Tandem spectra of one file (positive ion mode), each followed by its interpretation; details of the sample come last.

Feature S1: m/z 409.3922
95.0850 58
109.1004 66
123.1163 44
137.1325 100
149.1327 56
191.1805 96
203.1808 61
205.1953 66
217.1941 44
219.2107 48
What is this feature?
Small ions: 149.1327 C11H17+. It comes off at 941 s.

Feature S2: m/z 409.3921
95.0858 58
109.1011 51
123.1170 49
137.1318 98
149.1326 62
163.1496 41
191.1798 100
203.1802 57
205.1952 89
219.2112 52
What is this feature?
Small ions: 163.1496 C12H19+. It comes off at 942 s.

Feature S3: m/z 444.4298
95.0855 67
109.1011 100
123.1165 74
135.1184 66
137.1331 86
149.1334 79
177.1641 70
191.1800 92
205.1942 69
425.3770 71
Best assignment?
Small ions: 149.1334 C11H17+, 137.1331 C10H17+, 135.1184 C10H15+. Ranked ion formulas (unconfirmed): C29H54N3+ (95% of fragment height). It comes off at 943 s.

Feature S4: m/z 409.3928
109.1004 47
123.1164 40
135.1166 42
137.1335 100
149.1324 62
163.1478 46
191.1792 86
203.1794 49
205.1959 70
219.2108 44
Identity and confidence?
Small ions: 137.1335 C10H17+. It comes off at 943 s.

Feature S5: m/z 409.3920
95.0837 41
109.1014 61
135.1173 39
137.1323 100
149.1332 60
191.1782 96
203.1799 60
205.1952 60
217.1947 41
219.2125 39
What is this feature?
Small ions: 149.1332 C11H17+, 135.1173 C10H15+. It comes off at 945 s.

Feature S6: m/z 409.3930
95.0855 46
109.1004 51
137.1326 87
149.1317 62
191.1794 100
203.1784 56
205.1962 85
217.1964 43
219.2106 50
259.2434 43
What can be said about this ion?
No confident match or formula. It comes off at 945 s.

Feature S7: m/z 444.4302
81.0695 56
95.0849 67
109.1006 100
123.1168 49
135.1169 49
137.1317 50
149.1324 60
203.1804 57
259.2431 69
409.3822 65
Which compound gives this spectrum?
Ranked ion formulas (unconfirmed): C29H54N3+ (90% of fragment height). It comes off at 946 s.

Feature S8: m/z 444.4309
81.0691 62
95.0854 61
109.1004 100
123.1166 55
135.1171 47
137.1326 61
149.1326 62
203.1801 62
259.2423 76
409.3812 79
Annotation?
Small ions: 135.1171 C10H15+. It comes off at 947 s.

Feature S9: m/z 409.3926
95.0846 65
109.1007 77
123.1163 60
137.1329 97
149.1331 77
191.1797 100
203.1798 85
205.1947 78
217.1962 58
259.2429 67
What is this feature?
Small ions: 149.1331 C11H17+, 137.1329 C10H17+. It comes off at 947 s.

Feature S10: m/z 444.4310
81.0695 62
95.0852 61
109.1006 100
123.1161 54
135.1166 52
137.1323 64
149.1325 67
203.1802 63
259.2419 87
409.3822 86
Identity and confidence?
No annotation. It comes off at 947 s.

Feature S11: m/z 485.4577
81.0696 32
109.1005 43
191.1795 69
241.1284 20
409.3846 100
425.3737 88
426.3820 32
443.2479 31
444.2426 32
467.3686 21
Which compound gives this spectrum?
Losses from the precursor: C3H9N to 426.3820. It comes off at 948 s.

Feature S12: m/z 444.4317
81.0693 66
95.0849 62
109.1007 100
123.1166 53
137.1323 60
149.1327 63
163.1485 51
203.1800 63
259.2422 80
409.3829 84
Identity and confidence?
Small ions: 163.1485 C12H19+, 149.1327 C11H17+. It comes off at 948 s.

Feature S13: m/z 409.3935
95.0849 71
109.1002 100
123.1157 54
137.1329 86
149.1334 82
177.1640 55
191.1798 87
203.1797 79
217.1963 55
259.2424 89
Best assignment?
Small ions: 149.1334 C11H17+, 137.1329 C10H17+. It comes off at 949 s.

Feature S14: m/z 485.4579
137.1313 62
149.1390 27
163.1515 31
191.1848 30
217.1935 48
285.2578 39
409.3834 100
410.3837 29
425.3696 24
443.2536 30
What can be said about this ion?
Small ions: 149.1390 C5H17N4O+. It comes off at 949 s.

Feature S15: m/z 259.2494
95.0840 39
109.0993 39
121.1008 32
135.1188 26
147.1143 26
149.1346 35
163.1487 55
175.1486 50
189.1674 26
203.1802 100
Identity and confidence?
No confident match or formula. It comes off at 950 s.

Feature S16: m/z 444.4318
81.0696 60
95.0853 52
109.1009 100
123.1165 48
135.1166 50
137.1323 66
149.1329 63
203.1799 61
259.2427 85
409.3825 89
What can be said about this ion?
Small ions: 149.1329 C11H17+. It comes off at 950 s.

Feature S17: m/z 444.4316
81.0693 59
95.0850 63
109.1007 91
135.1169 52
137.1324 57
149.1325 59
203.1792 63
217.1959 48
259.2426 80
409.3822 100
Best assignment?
Not annotated. It comes off at 951 s.

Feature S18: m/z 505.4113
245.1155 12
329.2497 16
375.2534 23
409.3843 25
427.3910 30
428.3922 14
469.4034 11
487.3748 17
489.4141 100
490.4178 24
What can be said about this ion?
Ranked ion formulas (unconfirmed): C29H53N4O3+ (72% of fragment height). It comes off at 951 s.

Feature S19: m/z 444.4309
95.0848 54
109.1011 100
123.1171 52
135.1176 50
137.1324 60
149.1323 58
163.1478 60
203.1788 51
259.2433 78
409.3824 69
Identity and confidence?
Small ions: 135.1176 C10H15+, 123.1171 C9H15+. It comes off at 951 s.

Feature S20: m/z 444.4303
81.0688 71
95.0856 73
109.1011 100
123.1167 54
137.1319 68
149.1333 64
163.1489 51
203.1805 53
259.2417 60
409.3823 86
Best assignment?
Small ions: 163.1489 C12H19+, 149.1333 C11H17+. It comes off at 952 s.

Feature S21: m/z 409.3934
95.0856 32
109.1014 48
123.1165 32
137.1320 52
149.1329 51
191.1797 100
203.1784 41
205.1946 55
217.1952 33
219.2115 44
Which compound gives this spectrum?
Small ions: 149.1329 C11H17+, 109.1014 C8H13+. It comes off at 953 s.

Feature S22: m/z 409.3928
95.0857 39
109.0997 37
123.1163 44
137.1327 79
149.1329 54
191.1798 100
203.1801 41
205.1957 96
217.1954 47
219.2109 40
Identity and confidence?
Small ions: 149.1329 C11H17+, 137.1327 C10H17+. It comes off at 953 s.

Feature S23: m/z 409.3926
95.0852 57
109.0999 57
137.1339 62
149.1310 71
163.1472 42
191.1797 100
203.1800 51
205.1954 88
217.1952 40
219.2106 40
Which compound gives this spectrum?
Small ions: 137.1339 C10H17+. It comes off at 954 s.

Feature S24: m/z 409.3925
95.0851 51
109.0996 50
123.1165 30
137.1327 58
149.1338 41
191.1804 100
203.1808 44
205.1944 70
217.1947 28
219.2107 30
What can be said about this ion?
Small ions: 149.1338 C11H17+, 137.1327 C10H17+. It comes off at 956 s.

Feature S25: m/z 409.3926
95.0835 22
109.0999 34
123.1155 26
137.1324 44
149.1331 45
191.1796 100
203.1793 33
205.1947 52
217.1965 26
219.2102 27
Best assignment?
Small ions: 149.1331 C11H17+. It comes off at 956 s.

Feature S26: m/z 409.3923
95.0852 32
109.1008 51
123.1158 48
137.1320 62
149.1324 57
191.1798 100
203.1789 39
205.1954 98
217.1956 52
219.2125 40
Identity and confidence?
Not annotated. It comes off at 957 s.

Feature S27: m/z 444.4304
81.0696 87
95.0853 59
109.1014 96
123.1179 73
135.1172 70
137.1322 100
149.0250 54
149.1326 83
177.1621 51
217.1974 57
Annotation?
Small ions: 135.1172 C10H15+, 123.1179 C9H15+. Ranked ion formulas (unconfirmed): C29H54N3+ (82% of fragment height). It comes off at 958 s.

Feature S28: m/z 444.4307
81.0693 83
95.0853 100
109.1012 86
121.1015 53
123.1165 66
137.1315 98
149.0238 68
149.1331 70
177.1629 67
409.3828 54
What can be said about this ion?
Small ions: 149.1331 C11H17+, 121.1015 C9H13+. Ranked ion formulas (unconfirmed): C29H54N3+ (81% of fragment height). It comes off at 958 s.

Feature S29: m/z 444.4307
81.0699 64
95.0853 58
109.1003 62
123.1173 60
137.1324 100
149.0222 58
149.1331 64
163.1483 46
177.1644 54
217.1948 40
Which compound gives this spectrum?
Small ions: 149.1331 C11H17+, 123.1173 C9H15+. Ranked ion formulas (unconfirmed): C29H54N3+ (91% of fragment height). It comes off at 959 s.

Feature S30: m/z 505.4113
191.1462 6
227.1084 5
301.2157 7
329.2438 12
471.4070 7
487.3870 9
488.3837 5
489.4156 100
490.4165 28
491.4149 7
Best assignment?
Ranked ion formulas (unconfirmed): C29H53N4O3+ (66% of fragment height). It comes off at 961 s.

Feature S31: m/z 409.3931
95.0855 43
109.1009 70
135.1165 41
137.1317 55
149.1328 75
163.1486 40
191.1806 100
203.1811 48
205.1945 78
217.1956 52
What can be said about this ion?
Small ions: 163.1486 C12H19+, 149.1328 C11H17+. It comes off at 962 s.

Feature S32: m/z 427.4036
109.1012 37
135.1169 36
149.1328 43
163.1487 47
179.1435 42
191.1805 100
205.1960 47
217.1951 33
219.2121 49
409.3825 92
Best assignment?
Small ions: 163.1487 C12H19+, 149.1328 C11H17+. It comes off at 963 s.

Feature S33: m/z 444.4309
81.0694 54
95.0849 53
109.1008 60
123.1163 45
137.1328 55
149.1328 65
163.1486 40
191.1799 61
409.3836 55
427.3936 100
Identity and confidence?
Small ions: 163.1486 C12H19+, 149.1328 C11H17+, 137.1328 C10H17+. Ranked ion formulas (unconfirmed): C29H54N3+ (94% of fragment height). It comes off at 963 s.

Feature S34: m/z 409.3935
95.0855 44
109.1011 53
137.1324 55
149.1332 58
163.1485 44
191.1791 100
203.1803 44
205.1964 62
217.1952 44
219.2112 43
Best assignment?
Small ions: 163.1485 C12H19+, 149.1332 C11H17+. It comes off at 963 s.

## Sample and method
Organism: Euphorbia horrida
Mass spectrometer: Maxis II q-TOF
Study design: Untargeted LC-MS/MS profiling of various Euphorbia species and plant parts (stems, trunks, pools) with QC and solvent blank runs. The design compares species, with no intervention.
Preparation in this study: Plant extracts analysed on a Maxis II q-TOF with MS2 acquisition; solvent blanks and pooled QC injections interspersed.
Material: stem
Dataset: Various plant parts
